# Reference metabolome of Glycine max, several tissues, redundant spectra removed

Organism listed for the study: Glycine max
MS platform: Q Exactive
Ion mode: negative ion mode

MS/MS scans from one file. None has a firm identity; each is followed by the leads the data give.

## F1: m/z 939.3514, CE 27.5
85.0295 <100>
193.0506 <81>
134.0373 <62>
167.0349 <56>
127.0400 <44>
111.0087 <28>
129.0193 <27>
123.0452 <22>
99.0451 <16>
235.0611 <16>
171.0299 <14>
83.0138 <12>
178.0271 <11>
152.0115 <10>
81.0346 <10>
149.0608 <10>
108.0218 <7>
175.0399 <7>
Small ions: 127.0400 C6H7O3-, 111.0087 C5H3O3-, 85.0295 C4H5O2-.

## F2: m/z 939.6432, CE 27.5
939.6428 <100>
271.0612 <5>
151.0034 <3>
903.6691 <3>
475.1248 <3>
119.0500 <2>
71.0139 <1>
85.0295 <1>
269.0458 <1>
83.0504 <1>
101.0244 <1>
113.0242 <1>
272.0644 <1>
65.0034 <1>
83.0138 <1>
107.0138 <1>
Small ions: 85.0295 C4H5O2-, 83.0504 C5H7O-, 71.0139 C3H3O2-.

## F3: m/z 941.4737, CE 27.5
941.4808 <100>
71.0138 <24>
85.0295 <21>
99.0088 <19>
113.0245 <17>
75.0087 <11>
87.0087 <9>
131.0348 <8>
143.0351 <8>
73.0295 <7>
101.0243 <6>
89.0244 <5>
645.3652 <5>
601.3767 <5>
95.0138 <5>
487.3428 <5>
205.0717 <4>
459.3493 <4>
Small ions: 99.0088 C4H3O3-, 85.0295 C4H5O2-, 71.0138 C3H3O2-. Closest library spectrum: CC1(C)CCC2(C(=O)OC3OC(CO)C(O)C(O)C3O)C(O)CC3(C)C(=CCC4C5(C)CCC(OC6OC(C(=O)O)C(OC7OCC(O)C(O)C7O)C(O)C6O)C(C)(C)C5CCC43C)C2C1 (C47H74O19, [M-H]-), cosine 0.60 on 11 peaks; too weak to name it.
